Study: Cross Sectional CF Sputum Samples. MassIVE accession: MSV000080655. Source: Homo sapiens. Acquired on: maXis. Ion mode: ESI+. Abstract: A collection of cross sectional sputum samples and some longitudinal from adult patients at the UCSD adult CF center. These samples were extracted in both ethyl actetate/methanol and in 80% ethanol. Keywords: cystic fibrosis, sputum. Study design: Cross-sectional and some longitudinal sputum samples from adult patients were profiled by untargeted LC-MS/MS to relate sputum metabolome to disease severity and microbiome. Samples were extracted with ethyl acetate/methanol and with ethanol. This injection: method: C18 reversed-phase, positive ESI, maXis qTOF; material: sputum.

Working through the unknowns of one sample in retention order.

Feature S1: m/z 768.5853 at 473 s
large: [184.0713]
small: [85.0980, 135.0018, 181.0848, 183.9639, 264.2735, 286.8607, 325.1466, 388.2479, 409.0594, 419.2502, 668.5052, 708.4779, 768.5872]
Best ion formula, uncertain: C44H83NO7P+. A better scan would help confirm this.

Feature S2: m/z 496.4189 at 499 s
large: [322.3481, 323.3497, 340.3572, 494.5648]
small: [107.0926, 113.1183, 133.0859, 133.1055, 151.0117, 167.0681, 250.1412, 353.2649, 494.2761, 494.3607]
Best ion formula, uncertain: C26H58NO7+. The call may need more than this one scan. Much of the strong signal is not assigned to this ion.

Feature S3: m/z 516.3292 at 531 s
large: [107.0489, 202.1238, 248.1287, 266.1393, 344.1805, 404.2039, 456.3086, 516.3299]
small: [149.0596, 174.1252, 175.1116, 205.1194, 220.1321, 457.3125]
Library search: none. No confident formula. Losses from the precursor: C2H4O2 to 456.3086.

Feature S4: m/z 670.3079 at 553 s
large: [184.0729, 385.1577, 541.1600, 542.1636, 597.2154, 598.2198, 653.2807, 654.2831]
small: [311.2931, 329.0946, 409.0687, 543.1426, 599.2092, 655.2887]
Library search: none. No confident formula. Losses from the precursor: NH3 to 653.2807.

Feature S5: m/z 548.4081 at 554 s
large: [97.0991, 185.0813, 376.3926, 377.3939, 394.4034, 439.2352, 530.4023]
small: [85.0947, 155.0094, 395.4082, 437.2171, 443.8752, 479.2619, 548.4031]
Best ion formula, uncertain: C29H59NO6P+. A better scan would help confirm this.

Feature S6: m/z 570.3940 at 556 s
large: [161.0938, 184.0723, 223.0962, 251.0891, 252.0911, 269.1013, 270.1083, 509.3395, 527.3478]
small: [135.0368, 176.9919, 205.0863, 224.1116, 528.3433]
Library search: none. No confident formula.

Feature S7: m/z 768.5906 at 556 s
large: [184.0721 [C5H15NO4P+]]
small: [86.0981, 89.0578, 111.1166 [C8H15+], 133.0866, 168.1048, 177.1149, 185.0733, 186.0801, 195.0087, 221.1333 [C17H17+], 431.3452, 560.4976, 766.5579]
C44H83NO7P+; most likely C44H82NO7P as [M+H]+. No structure assigned.

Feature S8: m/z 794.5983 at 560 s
large: [184.0727]
small: [67.0930, 116.9922, 125.0077, 146.9813 [C2H5NaO4P+], 147.0145, 300.8140, 308.3040, 342.3071, 369.2522 [C19H39NaO3P+], 605.5562, 606.5485 [C38H72NO4+], 607.5448, 735.5233]
Best ion formula, uncertain: C44H86NNaO7P+. Another ion of the same compound would help confirm this.

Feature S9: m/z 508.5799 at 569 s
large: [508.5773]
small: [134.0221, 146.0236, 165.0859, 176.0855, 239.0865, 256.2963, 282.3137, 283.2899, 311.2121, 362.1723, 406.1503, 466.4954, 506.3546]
Best ion formula, uncertain: C35H74N+. A better scan would help confirm this.

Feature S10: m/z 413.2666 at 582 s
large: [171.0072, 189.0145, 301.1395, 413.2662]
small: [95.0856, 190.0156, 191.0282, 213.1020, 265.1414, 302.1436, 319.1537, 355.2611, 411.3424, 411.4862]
[M+Na]+ of C24H38O4; a weak lead is Diisooctyl phthalate, CC(C)CCCCCOC(=O)c1ccccc1C(=O)OCCCCCC(C)C or something close to it.

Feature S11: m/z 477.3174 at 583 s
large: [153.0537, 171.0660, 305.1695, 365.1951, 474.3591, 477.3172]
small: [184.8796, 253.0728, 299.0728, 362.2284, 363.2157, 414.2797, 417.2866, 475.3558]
Best ion formula, uncertain: C28H45O6+. The call may need more than this one scan.

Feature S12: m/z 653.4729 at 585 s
large: [246.1462, 274.1413, 292.1527 [C16H22NO4+], 293.1562, 310.1651 [C16H24NO5+]]
small: [220.9963, 228.1382 [C15H18NO+], 229.1226 [C15H17O2+], 247.1487, 256.1335 [C16H18NO2+], 275.1484 [C13H23O6+], 311.1646 [C20H23O3+], 352.1750 [C18H26NO6+], 422.2886 [C24H40NO5+]]
Best ion formula, uncertain: C36H65N2O8+.

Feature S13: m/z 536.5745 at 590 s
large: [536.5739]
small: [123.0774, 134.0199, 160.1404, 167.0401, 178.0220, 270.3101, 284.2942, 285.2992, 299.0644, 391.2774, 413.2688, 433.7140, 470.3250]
Best ion formula, uncertain: C36H74NO+.

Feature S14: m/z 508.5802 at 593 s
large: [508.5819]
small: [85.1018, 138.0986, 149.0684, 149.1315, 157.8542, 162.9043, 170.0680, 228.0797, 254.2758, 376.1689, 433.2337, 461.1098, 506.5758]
Best ion formula, uncertain: C35H74N+. A better scan would help confirm this.

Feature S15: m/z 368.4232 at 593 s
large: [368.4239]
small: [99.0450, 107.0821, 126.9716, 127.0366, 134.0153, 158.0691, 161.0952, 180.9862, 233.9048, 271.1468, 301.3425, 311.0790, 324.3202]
Best ion formula, uncertain: C25H54N+. A better scan would help confirm this.

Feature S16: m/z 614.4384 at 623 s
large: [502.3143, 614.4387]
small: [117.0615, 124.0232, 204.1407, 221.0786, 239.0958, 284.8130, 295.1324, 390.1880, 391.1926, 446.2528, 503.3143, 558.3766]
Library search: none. No confident formula. Losses from the precursor: C4H8 to 558.3766.

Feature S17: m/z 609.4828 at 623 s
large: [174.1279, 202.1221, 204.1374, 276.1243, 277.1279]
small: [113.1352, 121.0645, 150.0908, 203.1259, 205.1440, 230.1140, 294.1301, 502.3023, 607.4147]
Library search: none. No confident formula. By mass alone: 174.1279 C12H16N+.

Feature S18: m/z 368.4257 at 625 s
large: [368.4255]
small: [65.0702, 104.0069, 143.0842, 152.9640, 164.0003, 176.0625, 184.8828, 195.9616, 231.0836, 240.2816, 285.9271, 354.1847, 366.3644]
Best ion formula, uncertain: C25H54N+. A better scan would help confirm this.

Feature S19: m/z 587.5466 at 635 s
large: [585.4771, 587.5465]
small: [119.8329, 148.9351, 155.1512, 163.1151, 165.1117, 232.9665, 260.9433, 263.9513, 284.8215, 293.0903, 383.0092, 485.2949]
Best ion formula, uncertain: C36H72N2NaO2+. Another ion of the same compound would help confirm this. Much of the strong signal is not assigned to this ion.

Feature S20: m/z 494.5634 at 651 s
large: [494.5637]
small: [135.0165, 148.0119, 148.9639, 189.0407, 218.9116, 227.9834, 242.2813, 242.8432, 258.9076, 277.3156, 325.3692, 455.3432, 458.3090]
Best ion formula, uncertain: C34H72N+. A better scan would help confirm this.

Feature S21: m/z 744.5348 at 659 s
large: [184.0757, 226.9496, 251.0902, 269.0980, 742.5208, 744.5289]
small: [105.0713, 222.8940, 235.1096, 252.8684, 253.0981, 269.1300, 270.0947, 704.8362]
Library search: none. No confident formula.

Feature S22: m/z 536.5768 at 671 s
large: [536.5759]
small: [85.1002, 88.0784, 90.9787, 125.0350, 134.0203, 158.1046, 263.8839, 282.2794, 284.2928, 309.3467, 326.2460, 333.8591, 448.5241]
Best ion formula, uncertain: C36H74NO+.

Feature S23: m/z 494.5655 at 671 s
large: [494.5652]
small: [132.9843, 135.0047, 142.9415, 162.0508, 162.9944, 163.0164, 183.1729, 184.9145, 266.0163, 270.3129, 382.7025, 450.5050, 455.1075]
Best ion formula, uncertain: C34H72N+.

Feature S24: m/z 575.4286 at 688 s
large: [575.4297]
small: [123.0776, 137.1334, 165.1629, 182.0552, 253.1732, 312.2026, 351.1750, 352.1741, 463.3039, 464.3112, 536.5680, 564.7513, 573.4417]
Best ion formula, uncertain: C33H60NaO6+. A better scan would help confirm this.

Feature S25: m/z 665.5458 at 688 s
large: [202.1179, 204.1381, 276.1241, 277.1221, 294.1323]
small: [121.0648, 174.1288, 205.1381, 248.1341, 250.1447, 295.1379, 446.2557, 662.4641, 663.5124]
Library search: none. No confident formula. By mass alone: 174.1288 C12H16N+.

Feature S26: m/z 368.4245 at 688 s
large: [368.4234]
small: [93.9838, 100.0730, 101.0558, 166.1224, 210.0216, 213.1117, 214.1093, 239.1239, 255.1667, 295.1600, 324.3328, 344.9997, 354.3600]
Best ion formula, uncertain: C25H54N+. A better scan would help confirm this.

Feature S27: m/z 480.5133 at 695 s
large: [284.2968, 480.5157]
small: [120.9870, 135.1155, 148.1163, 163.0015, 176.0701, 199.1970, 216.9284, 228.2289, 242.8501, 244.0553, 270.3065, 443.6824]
Best ion formula, uncertain: C32H66NO+. Much of the strong signal is not assigned to this ion.

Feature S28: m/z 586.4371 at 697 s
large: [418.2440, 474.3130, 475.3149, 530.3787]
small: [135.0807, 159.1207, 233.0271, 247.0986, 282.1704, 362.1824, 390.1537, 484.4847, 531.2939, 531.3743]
Best ion formula, uncertain: C38H56N3O2+. Much of the strong signal is not assigned to this ion.

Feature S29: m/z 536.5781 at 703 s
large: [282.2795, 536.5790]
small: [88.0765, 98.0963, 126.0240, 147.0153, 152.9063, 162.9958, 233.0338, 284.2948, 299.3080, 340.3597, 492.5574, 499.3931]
Best ion formula, uncertain: C36H74NO+. A better scan would help confirm this.
